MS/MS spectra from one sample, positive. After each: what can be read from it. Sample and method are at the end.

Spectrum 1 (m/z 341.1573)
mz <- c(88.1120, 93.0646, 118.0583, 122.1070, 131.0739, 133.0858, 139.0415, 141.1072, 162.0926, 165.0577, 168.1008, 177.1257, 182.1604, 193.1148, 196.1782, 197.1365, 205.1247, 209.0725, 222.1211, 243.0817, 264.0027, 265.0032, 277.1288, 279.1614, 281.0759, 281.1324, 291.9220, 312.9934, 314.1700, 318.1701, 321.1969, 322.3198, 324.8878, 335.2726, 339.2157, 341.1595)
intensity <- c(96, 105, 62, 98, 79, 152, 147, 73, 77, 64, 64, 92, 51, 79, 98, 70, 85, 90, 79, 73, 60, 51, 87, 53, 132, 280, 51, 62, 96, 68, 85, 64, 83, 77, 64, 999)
Fragments with one fitting formula: 88.1120 C5H14N+. RT = 3.1 min

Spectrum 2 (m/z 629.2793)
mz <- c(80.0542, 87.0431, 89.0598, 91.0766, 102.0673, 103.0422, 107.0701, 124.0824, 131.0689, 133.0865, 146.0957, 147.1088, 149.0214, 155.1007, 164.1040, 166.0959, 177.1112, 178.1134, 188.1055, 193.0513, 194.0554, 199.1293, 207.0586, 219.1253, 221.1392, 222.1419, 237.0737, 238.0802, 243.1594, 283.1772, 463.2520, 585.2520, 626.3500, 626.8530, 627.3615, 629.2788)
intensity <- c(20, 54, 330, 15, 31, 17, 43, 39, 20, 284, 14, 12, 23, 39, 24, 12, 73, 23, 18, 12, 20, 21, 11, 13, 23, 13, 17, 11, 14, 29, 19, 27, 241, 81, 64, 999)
Fragments with one fitting formula: 133.0865 C6H13O3+, 107.0701 C4H11O3+, 89.0598 C4H9O2+, 87.0431 C4H7O2+. RT = 2.9 min

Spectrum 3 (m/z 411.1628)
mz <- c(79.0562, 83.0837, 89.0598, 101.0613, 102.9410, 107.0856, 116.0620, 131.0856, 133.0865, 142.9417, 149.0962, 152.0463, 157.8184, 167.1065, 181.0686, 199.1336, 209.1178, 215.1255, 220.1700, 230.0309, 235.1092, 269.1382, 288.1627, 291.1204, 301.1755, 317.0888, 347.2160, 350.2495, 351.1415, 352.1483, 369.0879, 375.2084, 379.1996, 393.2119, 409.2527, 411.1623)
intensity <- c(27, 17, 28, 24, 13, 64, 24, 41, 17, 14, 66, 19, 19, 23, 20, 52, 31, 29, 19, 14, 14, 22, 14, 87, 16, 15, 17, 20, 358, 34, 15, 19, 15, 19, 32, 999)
Best ion formula, uncertain: C18H28NaO9+. Estimated probability 0.81. RT = 3.2 min.
Peak assignments: m/z 411.1623 C18H28NaO9+ precursor | m/z 351.1415 C16H24NaO7+ (loss of C2H4O2) | m/z 317.0888 C13H17O9+ (loss of C5H11Na) | m/z 291.1204 C14H20NaO5+ | m/z 269.1382 C14H21O5+ | m/z 215.1255 C9H20NaO4+ | m/z 209.1178 C12H17O3+ | m/z 199.1336 C11H19O3+ | m/z 167.1065 C10H15O2+ | m/z 149.0962 C10H13O+ | m/z 133.0865 C6H13O3+ | m/z 131.0856 C10H11+ | m/z 107.0856 C8H11+ | m/z 89.0598 C4H9O2+

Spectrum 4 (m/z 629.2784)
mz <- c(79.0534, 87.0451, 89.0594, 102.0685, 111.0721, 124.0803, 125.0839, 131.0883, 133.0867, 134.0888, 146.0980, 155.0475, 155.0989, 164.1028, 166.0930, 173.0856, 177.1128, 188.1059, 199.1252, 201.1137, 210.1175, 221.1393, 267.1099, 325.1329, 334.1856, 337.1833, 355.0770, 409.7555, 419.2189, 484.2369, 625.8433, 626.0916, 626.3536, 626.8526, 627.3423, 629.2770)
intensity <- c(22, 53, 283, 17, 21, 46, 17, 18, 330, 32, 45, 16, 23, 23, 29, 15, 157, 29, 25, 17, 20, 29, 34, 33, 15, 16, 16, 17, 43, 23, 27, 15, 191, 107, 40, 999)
Fragments with one fitting formula: 133.0867 C6H13O3+, 89.0594 C4H9O2+, 87.0451 C4H7O2+. RT = 3.0 min

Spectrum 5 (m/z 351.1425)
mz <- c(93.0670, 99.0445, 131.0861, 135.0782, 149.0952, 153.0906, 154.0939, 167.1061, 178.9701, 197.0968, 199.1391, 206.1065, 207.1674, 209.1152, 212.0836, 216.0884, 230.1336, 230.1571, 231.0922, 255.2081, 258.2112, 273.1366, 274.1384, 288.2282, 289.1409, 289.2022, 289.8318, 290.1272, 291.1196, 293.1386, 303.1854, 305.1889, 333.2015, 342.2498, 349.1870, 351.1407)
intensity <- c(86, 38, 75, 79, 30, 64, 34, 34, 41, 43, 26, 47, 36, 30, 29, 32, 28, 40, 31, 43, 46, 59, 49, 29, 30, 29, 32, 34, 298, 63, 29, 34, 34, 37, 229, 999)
Best ion formula, uncertain: C16H24NaO7+. A better scan would help confirm this. Estimated probability 0.75. RT = 3.1 min.
Peak assignments: m/z 351.1407 C16H24NaO7+ precursor | m/z 293.1386 C16H21O5+ (loss of H3NaO2) | m/z 291.1196 C14H20NaO5+ (loss of C2H4O2) | m/z 289.1409 C15H22NaO4+ (loss of CH2O3) | m/z 209.1152 C10H18NaO3+ | m/z 197.0968 C14H13O+ | m/z 167.1061 C10H15O2+ | m/z 153.0906 C9H13O2+ | m/z 149.0952 C10H13O+ | m/z 135.0782 C7H12NaO+ | m/z 131.0861 C10H11+ | m/z 99.0445 C5H7O2+

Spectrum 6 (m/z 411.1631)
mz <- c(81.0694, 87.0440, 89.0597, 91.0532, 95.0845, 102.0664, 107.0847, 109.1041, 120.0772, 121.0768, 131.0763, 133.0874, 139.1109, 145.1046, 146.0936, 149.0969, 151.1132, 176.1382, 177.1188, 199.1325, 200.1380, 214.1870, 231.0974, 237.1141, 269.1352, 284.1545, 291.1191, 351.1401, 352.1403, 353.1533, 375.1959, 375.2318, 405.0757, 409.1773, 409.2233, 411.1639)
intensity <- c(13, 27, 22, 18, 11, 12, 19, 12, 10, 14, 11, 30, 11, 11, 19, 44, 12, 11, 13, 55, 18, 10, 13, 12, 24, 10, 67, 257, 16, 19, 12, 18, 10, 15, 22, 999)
Best ion formula, uncertain: C18H28NaO9+. A better scan would help confirm this. Estimated probability 0.79. RT = 3.1 min.
Peak assignments: m/z 411.1639 C18H28NaO9+ precursor | m/z 351.1401 C16H24NaO7+ (loss of C2H4O2) | m/z 291.1191 C14H20NaO5+ | m/z 269.1352 C12H22NaO5+ | m/z 199.1325 C11H19O3+ | m/z 149.0969 C10H13O+ | m/z 139.1109 C9H15O+ | m/z 107.0847 C8H11+ | m/z 89.0597 C4H9O2+ | m/z 87.0440 C4H7O2+ | m/z 81.0694 C6H9+

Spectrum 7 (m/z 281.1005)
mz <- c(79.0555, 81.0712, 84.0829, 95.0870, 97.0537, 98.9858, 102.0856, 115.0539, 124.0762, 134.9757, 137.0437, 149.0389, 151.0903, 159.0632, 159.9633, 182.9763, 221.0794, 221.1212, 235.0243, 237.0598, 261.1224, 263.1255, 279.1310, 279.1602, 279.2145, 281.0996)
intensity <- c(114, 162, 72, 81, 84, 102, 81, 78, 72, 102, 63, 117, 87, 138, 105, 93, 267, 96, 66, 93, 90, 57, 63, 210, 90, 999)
Mass differences fit C2H4O2 to 221.0794. Fragments with one fitting formula: 124.0762 C7H10NO+, 115.0539 C9H7+. RT = 3.1 min

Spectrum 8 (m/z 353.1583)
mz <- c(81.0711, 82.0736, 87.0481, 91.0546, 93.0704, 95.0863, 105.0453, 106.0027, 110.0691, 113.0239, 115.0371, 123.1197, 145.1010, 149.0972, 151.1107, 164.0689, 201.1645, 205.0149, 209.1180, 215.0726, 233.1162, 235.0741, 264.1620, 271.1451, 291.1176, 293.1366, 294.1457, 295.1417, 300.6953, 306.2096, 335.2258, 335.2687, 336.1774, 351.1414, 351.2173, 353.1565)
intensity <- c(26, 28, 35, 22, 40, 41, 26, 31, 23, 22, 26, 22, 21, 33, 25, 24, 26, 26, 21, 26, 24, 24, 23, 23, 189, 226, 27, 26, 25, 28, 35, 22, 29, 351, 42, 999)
Best ion formula, uncertain: C16H26NaO7+. A better scan would help confirm this. RT = 3.2 min

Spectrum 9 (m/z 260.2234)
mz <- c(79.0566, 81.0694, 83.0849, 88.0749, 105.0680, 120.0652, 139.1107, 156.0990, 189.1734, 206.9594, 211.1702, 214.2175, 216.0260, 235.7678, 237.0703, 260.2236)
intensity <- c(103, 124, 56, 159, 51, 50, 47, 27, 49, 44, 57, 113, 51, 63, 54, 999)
Likely CCCCCCCCCCNC(C(=O)O)C(C)O or a close isomer (C14H29NO3, [M+H]+). A better scan would help confirm this. Estimated probability 0.70. RT = 3.2 min.
Structure candidates for C14H29NO3 [M+H]+, most likely first: CCCCCCCCCCNC(C(=O)O)C(C)O: 70% | something else: 30%
Peak assignments: m/z 260.2236 C14H30NO3+ precursor | m/z 214.2175 C13H28NO+ (loss of CH2O2) | m/z 211.1702 C13H23O2+ (loss of CH7NO) | m/z 120.0652 C4H10NO3+ | m/z 88.0749 C4H10NO+ | m/z 83.0849 C6H11+ | m/z 81.0694 C6H9+

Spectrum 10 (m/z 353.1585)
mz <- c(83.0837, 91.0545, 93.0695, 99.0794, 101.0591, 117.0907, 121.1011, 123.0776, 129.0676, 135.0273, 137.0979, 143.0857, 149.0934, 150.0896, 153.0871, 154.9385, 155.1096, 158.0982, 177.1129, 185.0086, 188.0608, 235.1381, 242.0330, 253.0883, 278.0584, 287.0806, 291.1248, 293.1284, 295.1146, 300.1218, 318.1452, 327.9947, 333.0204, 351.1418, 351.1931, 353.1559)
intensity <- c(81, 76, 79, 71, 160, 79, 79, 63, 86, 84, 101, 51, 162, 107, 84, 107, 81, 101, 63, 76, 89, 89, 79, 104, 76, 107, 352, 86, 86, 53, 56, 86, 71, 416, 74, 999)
Best ion formula, uncertain: C16H26NaO7+. A better scan would help confirm this. RT = 3.2 min

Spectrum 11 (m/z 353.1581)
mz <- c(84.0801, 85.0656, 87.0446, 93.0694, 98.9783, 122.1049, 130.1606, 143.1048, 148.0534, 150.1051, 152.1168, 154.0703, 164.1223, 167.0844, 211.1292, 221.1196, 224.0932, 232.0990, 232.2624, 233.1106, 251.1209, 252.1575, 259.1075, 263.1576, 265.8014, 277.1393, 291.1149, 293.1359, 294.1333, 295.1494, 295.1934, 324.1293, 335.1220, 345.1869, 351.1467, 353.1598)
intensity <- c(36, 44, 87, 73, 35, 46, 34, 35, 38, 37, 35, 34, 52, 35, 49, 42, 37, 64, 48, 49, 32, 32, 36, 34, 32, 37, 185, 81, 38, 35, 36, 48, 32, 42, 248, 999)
Mass differences fit C2H4O2 to 293.1359. Fragments with one fitting formula: 93.0694 C7H9+, 87.0446 C4H7O2+, 85.0656 C5H9O+, 84.0801 C5H10N+. RT = 3.2 min

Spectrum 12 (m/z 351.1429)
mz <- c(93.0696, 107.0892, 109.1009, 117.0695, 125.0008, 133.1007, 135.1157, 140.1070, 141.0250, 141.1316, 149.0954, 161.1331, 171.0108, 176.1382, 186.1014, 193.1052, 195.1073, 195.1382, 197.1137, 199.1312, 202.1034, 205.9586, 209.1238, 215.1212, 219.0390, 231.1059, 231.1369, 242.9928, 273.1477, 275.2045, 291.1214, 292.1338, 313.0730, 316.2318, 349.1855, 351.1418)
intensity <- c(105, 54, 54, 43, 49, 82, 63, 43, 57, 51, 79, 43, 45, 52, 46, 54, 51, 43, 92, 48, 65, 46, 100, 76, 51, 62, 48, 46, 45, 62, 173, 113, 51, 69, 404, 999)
Best ion formula, uncertain: C16H24NaO7+. A better scan would help confirm this. RT = 3.1 min

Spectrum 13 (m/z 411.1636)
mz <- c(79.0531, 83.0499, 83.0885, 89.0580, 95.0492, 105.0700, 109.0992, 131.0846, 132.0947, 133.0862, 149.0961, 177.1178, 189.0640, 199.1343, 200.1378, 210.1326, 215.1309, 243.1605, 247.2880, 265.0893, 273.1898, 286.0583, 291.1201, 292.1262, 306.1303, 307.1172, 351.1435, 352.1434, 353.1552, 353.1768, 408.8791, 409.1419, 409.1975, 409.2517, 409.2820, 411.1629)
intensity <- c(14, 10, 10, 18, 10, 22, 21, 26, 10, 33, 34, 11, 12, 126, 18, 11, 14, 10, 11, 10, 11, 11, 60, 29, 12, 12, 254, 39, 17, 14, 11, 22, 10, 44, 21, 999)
Best ion formula, uncertain: C18H28NaO9+. A better scan would help confirm this. Estimated probability 0.79. RT = 3.1 min.
Peak assignments: m/z 411.1629 C18H28NaO9+ precursor | m/z 353.1552 C16H26NaO7+ (loss of C2H2O2) | m/z 291.1201 C14H20NaO5+ | m/z 265.0893 C8H18NaO8+ | m/z 243.1605 C13H23O4+ | m/z 199.1343 C11H19O3+ | m/z 149.0961 C10H13O+ | m/z 133.0862 C6H13O3+ | m/z 131.0846 C10H11+ | m/z 105.0700 C8H9+ | m/z 83.0499 C5H7O+

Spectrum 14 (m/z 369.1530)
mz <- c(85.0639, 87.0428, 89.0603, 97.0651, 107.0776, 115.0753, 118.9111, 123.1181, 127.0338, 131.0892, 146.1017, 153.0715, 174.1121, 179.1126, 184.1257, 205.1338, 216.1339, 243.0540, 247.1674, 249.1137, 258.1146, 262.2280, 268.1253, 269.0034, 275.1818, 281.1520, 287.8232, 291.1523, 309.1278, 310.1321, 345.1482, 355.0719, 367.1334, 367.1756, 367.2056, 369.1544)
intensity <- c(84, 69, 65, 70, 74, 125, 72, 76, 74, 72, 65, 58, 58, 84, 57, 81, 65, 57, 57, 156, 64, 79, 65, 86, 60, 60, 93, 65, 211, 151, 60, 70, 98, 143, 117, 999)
Best ion formula, uncertain: C16H26NaO8+. A better scan would help confirm this. RT = 3.2 min

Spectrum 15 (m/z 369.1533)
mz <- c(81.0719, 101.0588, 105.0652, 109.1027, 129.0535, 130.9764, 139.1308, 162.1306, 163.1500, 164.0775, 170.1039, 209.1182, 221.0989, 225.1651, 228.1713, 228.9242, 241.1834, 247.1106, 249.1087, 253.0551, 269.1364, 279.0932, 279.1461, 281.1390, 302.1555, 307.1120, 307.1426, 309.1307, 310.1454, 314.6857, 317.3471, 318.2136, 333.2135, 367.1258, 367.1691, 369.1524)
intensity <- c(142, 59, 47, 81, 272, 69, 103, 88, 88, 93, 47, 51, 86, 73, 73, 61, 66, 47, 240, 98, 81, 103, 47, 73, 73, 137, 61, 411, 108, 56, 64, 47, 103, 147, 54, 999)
Best ion formula, uncertain: C16H26NaO8+. A better scan would help confirm this. RT = 3.2 min

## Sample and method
Organism: Homo sapiens
Mass spectrometer: maXis
Extract: 90% ethanol
Material: feces (swab extract)
Dataset: AMG 500 09202016
Keywords: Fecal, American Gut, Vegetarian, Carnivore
